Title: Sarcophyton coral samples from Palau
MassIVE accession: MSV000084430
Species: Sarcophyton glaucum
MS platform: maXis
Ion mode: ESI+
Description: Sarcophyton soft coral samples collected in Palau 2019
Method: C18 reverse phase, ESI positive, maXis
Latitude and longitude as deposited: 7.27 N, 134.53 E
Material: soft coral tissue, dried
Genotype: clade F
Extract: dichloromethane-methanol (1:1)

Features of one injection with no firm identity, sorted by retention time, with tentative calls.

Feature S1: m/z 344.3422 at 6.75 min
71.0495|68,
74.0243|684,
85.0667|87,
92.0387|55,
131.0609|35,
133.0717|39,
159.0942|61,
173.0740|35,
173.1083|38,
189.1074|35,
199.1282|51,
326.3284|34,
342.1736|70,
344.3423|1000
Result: Low-mass fragments fit 131.0609 C8H7N2+, 71.0495 C4H7O+. No formula scored well. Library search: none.

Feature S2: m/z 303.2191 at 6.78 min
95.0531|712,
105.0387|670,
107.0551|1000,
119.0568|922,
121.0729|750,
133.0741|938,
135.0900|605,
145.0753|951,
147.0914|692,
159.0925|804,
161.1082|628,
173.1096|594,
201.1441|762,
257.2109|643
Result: Low-mass fragments fit 147.0914 C9H11N2+. No formula scored well. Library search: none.

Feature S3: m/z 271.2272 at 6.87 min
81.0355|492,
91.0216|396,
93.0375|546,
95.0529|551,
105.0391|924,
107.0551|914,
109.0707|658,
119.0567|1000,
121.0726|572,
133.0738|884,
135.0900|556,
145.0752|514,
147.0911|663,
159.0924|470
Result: No formula scored well. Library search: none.

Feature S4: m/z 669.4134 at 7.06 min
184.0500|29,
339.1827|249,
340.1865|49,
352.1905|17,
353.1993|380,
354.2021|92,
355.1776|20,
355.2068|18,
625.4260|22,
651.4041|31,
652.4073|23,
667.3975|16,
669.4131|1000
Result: No formula scored well. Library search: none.

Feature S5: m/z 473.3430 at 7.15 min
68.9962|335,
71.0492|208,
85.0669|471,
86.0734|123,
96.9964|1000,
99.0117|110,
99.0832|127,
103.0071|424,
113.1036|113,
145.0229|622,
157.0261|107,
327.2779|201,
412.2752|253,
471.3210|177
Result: Low-mass fragments fit 71.0492 C4H7O+. No formula scored well. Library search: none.

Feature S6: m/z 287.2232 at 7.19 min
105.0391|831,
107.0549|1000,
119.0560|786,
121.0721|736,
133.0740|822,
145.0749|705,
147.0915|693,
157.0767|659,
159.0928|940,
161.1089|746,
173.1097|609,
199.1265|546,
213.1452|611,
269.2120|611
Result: Precursor loses H2O to 269.2120. Low-mass fragments fit 147.0915 C9H11N2+. No formula scored well. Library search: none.

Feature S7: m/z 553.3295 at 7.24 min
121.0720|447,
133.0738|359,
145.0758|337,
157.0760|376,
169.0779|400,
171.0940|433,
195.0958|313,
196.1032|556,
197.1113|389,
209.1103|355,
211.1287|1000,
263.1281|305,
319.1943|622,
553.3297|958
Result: Low-mass fragments fit 157.0760 C10H9N2+, 145.0758 C9H9N2+. No formula scored well. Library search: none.

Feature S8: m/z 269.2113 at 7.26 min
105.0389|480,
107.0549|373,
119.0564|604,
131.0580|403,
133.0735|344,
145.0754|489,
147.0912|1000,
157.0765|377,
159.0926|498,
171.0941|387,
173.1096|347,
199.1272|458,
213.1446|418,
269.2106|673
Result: No formula scored well. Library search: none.

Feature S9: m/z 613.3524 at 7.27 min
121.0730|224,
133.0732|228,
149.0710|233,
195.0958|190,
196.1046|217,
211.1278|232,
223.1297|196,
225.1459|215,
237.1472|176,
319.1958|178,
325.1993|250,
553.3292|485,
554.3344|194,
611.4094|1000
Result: Precursor loses C2H4O2 to 553.3292. No formula scored well. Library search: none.

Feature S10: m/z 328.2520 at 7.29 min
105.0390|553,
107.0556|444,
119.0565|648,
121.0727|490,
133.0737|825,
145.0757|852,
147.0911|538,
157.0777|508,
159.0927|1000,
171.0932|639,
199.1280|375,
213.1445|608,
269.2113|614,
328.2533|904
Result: No formula scored well. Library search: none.

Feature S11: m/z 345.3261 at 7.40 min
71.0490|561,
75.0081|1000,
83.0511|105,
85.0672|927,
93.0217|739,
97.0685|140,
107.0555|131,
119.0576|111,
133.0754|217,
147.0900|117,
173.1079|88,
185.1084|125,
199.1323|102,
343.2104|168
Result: Low-mass fragments fit 133.0754 C8H9N2+, 75.0081 C2H3O3+, 71.0490 C4H7O+. No formula scored well. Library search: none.

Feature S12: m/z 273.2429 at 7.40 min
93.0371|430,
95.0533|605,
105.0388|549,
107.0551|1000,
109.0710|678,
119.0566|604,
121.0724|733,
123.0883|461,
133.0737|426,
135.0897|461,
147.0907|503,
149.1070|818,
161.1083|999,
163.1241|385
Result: No formula scored well. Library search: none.

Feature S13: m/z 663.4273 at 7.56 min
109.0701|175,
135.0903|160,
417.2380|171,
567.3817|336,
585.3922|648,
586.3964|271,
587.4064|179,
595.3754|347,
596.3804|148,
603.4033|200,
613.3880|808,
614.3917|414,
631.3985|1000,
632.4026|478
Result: Ion C41H59O7+, likely [M+H]+ of C41H58O7; structure open.

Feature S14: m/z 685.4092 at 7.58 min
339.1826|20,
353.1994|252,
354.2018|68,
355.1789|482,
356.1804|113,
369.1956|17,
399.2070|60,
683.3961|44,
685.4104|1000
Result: Composition C41H58NaO7+; not identified further. This ion alone may not settle the call.

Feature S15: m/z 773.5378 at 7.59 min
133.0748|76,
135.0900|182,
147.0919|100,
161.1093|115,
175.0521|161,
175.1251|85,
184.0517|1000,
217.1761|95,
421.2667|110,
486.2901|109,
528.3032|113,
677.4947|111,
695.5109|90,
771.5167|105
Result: Low-mass fragments fit 147.0919 C9H11N2+. No formula scored well. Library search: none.
